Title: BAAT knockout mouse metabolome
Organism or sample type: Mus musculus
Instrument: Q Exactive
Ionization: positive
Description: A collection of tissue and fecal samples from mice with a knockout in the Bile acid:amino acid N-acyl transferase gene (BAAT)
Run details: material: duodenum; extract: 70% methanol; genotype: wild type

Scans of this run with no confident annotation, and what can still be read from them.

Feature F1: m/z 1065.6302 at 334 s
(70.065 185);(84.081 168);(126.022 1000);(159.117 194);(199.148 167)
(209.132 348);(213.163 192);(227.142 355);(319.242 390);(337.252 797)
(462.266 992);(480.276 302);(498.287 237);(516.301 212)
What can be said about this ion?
Fragments with one fitting formula: 159.117 C12H15+, 84.081 C5H10N+, 70.065 C4H8N+. No formula scored well. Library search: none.

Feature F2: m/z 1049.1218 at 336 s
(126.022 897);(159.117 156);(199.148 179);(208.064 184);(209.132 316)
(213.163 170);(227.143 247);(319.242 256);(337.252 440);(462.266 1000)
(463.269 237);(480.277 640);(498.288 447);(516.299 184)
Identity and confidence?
Fragments with one fitting formula: 159.117 C12H15+. No formula scored well. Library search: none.

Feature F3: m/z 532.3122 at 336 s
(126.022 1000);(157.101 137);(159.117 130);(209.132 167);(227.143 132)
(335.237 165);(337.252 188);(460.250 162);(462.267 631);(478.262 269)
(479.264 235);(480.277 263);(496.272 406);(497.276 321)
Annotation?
Ion C26H47N2O7S+, likely [M+NH4]+ of C26H43NO7S; structure open. Class: Steroids and steroid derivatives. The selected precursor is its M+1 isotope peak. Confidence 0.86.

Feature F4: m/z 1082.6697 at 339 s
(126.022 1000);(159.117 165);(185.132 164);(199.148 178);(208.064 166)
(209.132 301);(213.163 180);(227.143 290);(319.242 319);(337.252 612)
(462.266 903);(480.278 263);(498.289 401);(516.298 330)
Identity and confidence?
Fragments with one fitting formula: 159.117 C12H15+. No formula scored well. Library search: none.

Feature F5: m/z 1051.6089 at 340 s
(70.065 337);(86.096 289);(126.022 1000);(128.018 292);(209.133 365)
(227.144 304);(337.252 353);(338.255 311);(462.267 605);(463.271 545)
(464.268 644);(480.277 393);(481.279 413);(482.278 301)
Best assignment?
Fragments with one fitting formula: 86.096 C5H12N+, 70.065 C4H8N+. No formula scored well. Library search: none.

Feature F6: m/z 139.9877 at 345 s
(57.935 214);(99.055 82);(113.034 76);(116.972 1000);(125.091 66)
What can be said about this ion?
Reads as inorganic or metal-containing ion. Confidence 0.80.

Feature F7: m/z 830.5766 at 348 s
(145.101 102) = C11H13+;(209.132 116) = C16H17+;(227.144 112) = C16H19O+;(235.148 124) = C18H19+;(245.152 107)
(253.158 136) = C18H21O+;(271.169 182) = C18H23O2+;(317.225 179) = C24H29+;(335.237 412) = C24H31O+;(353.247 1000) = C24H33O2+
(371.257 421) = C24H35O3+;(389.268 816) = C24H37O4+;(407.279 125) = C24H39O5+;(424.304 345) = C24H42NO5+
What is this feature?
[2M+NH4]+ of C24H38O5; best candidate, uncertain: 3-Dehydrocholic acid, CC(CCC(=O)O)C1CCC2C3C(O)CC4CC(=O)CCC4(C)C3CC(O)C12C. This ion alone may not settle the call. Confidence 0.50.

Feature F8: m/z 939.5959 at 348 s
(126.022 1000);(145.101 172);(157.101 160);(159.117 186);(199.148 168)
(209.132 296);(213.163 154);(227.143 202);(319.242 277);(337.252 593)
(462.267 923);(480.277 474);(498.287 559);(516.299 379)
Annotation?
Fragments with one fitting formula: 159.117 C12H15+, 157.101 C12H13+, 145.101 C11H13+. No formula scored well. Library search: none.

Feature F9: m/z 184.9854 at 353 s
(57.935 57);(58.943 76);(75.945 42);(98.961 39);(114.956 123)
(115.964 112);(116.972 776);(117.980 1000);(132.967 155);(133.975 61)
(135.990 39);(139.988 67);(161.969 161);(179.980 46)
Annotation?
Reads as inorganic or metal-containing ion. Confidence 0.80.

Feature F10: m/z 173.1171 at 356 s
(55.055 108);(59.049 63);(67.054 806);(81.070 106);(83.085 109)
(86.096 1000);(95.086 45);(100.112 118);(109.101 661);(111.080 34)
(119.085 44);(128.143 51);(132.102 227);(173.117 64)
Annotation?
Losses from the precursor: CH2O2 + H2O to 109.101. Fragments with one fitting formula: 132.102 C6H14NO2+, 109.101 C8H13+, 100.112 C6H14N+, 83.085 C6H11+, 81.070 C6H9+, 67.054 C5H7+, 59.049 C3H7O+, 55.055 C4H7+. No formula scored well. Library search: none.

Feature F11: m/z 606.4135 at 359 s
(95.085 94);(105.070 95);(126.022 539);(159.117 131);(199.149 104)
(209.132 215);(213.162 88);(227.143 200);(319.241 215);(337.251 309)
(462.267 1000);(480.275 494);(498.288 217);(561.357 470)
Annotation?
Losses from the precursor: C2H7N to 561.357. Fragments with one fitting formula: 159.117 C12H15+, 105.070 C8H9+, 95.085 C7H11+. No formula scored well. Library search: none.

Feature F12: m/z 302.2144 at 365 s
(55.054 263) = C4H7+;(67.054 542) = C5H7+;(69.070 292) = C5H9+;(81.070 1000) = C6H9+;(83.085 191) = C6H11+
(95.085 833) = C7H11+;(109.101 421) = C8H13+ (C8H19NO2S lost);(119.085 196) = C9H11+ (C7H21NO2S lost);(123.117 197) = C9H15+ (C7H17NO2S lost);(133.101 178) = C10H13+ (C6H19NO2S lost)
(165.164 889) = C12H21+ (C4H11NO2S lost);(189.163 692) = C14H21+ (C2H11NO2S lost);(207.175 461) = C14H23O+ (C2H9NOS lost);(285.188 335) = C16H29O2S+ (NH3 lost)
What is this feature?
Best ion formula, uncertain: C16H32NO2S+. Confidence 0.81.

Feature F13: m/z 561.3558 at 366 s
(126.022 381) = C2H8NO3S+;(145.101 65) = C11H13+;(159.117 72) = C12H15+;(185.132 70) = C14H17+;(199.148 77) = C15H19+
(208.063 85) = C7H14NO4S+;(209.132 129);(227.143 105) = C16H19O+;(319.242 123);(337.252 246) = C16H37N2O3S+
(462.266 1000) = C26H40NO4S+ (C2H13NO3 lost);(480.277 323) = C26H42NO5S+ (C2H11NO2 lost);(498.289 81) = C26H44NO6S+ (C2H9NO lost);(561.356 93) = C28H53N2O7S+ (precursor)
What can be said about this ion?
Ion C28H53N2O7S+, likely [M+NH4]+ of C28H49NO7S; structure open. Class: Steroids and steroid derivatives. Confidence 0.85.
Chance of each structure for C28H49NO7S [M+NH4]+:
  7% CCOC1CCC2(C)C(C1)CC(O)C1C2CC(O)C2(C)C(C(C)CCC(=O)NCCS(=O)(=O)O)CCC12 (in silico)
  6% CCOC1CC2CC(O)CCC2(C)C2CC(O)C3(C)C(C(C)CCC(=O)NCCS(=O)(=O)O)CCC3C12 (in silico)
  87% none of these

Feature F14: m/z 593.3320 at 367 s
(96.081 30);(120.081 58) = C8H10N+;(121.089 32);(124.076 244) = C7H10NO+;(136.076 77) = C8H10NO+
(138.091 77) = C8H12NO+;(164.070 67) = C9H10NO2+;(180.102 1000) = C10H14NO2+;(285.159 35);(303.170 482) = C17H23N2O3+
(343.163 66);(344.173 103) = C19H24N2O4+•;(468.249 61) = C26H34N3O5+ (C7H11NO lost);(593.327 66) = C33H45N4O6+ (precursor)
What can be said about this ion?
Likely Urobilinogen, CCC1=C(C)C(Cc2[nH]c(Cc3[nH]c(CC4NC(=O)C(C)=C4CC)c(C)c3CCC(=O)O)c(CCC(=O)O)c2C)NC1=O (C33H44N4O6, [M+H]+). Class: Tetrapyrroles and derivatives. Confidence 0.71.
Chance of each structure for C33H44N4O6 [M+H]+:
  71% Urobilinogen, CCC1=C(C)C(Cc2[nH]c(Cc3[nH]c(CC4NC(=O)C(C)=C4CC)c(C)c3CCC(=O)O)c(CCC(=O)O)c2C)NC1=O
  6% CCC1=C(C)C(Cc2[nH]c(Cc3[nH]c(CC4NC(=O)C(CC)=C4C)c(C)c3CCC(=O)O)c(CCC(=O)O)c2C)NC1=O
  23% none of these

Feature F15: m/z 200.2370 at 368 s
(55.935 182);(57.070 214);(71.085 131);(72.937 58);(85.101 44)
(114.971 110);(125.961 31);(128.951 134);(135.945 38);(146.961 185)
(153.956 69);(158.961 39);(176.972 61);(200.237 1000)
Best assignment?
Ion formula C13H30N+; adduct and structure open.

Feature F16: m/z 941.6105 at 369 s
(126.022 1000) = C2H8NO3S+;(145.101 157) = C11H13+;(159.117 168) = C12H15+;(199.148 194) = C15H19+;(208.063 177) = C7H14NO4S+
(209.132 362);(213.163 169) = C16H21+;(227.143 245) = C16H19O+;(319.241 336);(337.252 583)
(462.266 941) = C26H40NO4S+;(480.277 476) = C26H42NO5S+;(498.288 545) = C26H44NO6S+;(516.298 380) = C26H46NO7S+
Best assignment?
Best ion formula, uncertain: C54H89N2O7S2+. This ion alone may not settle the call. Confidence 0.58.

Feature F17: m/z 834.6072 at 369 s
(81.070 72) = C6H9+;(95.085 70) = C7H11+;(105.070 68) = C8H9+;(107.085 81) = C8H11+;(119.085 68) = C9H11+
(133.101 68) = C10H13+;(145.101 80) = C11H13+;(147.117 66) = C11H15+;(159.117 79) = C12H15+;(199.148 72) = C15H19+
(213.163 98) = C16H21+;(355.262 1000) = C24H35O2+;(373.273 555) = C24H37O3+;(426.320 184) = C24H44NO5+
Annotation?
[2M+NH4]+ of C24H40O5; best candidate, uncertain: cholic acid, CC(CCC(=O)O)C1CCC2C3C(O)CC4CC(O)CCC4(C)C3CC(O)C12C. Class: Steroids and steroid derivatives. This ion alone may not settle the call. Confidence 0.53.

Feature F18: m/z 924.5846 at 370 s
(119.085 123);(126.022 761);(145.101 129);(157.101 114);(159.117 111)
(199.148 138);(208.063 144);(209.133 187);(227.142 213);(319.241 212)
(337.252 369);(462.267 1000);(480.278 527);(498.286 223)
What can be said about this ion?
Fragments with one fitting formula: 159.117 C12H15+, 157.101 C12H13+, 145.101 C11H13+, 119.085 C9H11+. No formula scored well. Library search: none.

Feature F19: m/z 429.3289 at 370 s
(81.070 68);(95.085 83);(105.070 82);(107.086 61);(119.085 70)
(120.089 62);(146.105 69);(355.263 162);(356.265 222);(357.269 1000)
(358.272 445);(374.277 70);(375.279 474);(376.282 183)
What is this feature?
Fragments with one fitting formula: 119.085 C9H11+, 107.086 C8H11+, 105.070 C8H9+, 95.085 C7H11+, 81.070 C6H9+. No formula scored well. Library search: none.

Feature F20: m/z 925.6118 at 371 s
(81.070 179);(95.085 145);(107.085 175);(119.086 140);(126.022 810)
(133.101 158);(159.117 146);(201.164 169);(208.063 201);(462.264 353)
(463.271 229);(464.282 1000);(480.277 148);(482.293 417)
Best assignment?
Fragments with one fitting formula: 159.117 C12H15+, 133.101 C10H13+, 119.086 C9H11+, 107.085 C8H11+, 95.085 C7H11+, 81.070 C6H9+. No formula scored well. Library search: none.

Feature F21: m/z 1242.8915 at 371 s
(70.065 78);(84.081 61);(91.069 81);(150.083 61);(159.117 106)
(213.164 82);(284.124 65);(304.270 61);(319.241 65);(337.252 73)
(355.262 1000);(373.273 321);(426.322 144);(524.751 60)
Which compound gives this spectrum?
Fragments with one fitting formula: 159.117 C12H15+, 84.081 C5H10N+, 70.065 C4H8N+. No formula scored well. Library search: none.

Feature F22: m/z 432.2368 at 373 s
(57.034 24);(69.034 68) = C4H5O+;(83.049 35);(85.028 41) = C4H5O2+;(93.070 117) = C7H9+
(105.070 1000) = C8H9+;(111.044 22);(119.049 28);(121.065 254) = C8H9O+;(129.054 26)
(147.065 48) = C6H11O4+;(267.123 35);(387.177 53)
Annotation?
Best ion formula, uncertain: C24H34NO6+. Confidence 0.85.

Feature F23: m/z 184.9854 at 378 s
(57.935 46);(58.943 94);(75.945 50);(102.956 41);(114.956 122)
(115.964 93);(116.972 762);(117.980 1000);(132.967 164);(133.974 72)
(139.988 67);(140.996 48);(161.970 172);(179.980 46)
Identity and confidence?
Reads as inorganic or metal-containing ion. Confidence 0.80.

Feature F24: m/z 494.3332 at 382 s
(84.910 44);(95.061 80) = C5H7N2+;(110.071 1000) = C5H8N3+;(156.077 686) = C6H10N3O2+;(186.108 58)
(227.114 110) = C9H15N4O3+;(454.057 57);(494.334 459) = C25H44N5O5+ (precursor)
What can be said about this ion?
[M+H]+ of C25H43N5O5; a weak lead is CCCCCCCCCCCCCC(=O)NCC(=O)NC(C)C(=O)NC(Cc1cnc[nH]1)C(=O)O or something close to it. Class: Polypeptides. Confidence 0.65.
Chance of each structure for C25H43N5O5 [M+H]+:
  65% CCCCCCCCCCCCCC(=O)NCC(=O)NC(C)C(=O)NC(Cc1cnc[nH]1)C(=O)O
  35% none of these

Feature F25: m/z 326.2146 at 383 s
(67.054 109) = C5H7+;(69.070 171) = C5H9+ (piece *CC=C(C)C);(79.054 79) = C6H7+;(81.070 1000) = C6H9+;(93.070 139) = C7H9+
(95.085 359) = C7H11+;(107.086 116) = C8H11+;(109.101 228) = C8H13+;(121.101 180) = C9H13+;(122.027 307) = C3H8NO2S+
(123.117 108) = C9H15+ (piece *C=C(C)CCC=C(C)C);(135.117 92) = C10H15+ (C8H17NO2S lost);(137.133 70) = C10H17+ (piece *CC=C(C)CCC=C(C)C);(149.133 209) = C11H17+ (C7H15NO2S lost)
Which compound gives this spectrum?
Likely S-farnesylcysteine, CC(C)=CCCC(C)=CCCC(C)=CCSCC(N)C(=O)O (C18H31NO2S, [M+H]+). Class: Prenol lipids. Confidence 0.70.
Chance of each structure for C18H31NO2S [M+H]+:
  70% S-farnesylcysteine, CC(C)=CCCC(C)=CCCC(C)=CCSCC(N)C(=O)O
  8% CC(C)=CCCC(C)=CCCC(C)=CCNC(CS)C(=O)O
  22% none of these

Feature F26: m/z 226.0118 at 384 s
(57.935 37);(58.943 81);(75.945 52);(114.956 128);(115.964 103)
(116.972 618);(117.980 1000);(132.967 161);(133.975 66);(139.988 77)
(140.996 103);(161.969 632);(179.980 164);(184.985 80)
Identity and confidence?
Reads as inorganic or metal-containing ion. Confidence 0.80.

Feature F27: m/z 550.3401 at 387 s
(81.070 218) = C6H9+;(105.070 151) = C8H9+;(107.085 205) = C8H11+;(109.101 259) = C8H13+;(121.101 134) = C9H13+
(145.101 225) = C11H13+;(147.117 166) = C11H15+;(159.117 167) = C12H15+;(199.148 149) = C15H19+;(381.315 646)
(399.325 1000);(417.336 853);(470.383 263) = C27H52NO5+ (SO3 lost);(479.282 140) = C27H43O5S+ (H9NO3 lost)
Identity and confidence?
Ion formula C27H52NO8S+; adduct and structure open. Class: Steroids and steroid derivatives. Confidence 0.99.

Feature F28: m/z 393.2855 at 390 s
(57.070 234) = C4H9+;(95.060 23);(110.071 247) = C5H8N3+;(111.075 43);(125.071 23)
(126.055 23);(156.077 107) = C6H10N3O2+;(209.128 42) = C11H17N2O2+ (C10H20N2O lost);(218.129 28);(275.175 40)
(292.201 44) = C16H26N3O2+ (C5H11NO lost);(293.185 43) = C16H25N2O3+ (C5H12N2 lost);(302.184 106);(376.259 1000) = C21H34N3O3+ (NH3 lost)
Identity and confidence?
[M+NH4]+ of C21H33N3O3; best candidate, uncertain: CC(C)(C)C(=O)Nc1cc(NC(=O)C(C)(C)C)cc(NC(=O)C(C)(C)C)c1. Confidence 0.68.
Chance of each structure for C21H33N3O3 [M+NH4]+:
  68% CC(C)(C)C(=O)Nc1cc(NC(=O)C(C)(C)C)cc(NC(=O)C(C)(C)C)c1
  3% CC(C)CC(=O)Nc1cc(NC(=O)C(C)(C)C)cc(NC(=O)C(C)(C)C)c1
  29% none of these

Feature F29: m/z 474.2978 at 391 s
(60.081 96) = C3H10N+;(71.073 42);(86.096 295) = C5H12N+;(104.107 1000) = C5H14NO+;(125.000 185) = C2H6O4P+
(184.073 151) = C5H15NO4P+;(364.659 20);(474.299 196) = C24H45NO6P+ (precursor)
What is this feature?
Best ion formula, uncertain: C24H45NO6P+. Confidence 0.74.
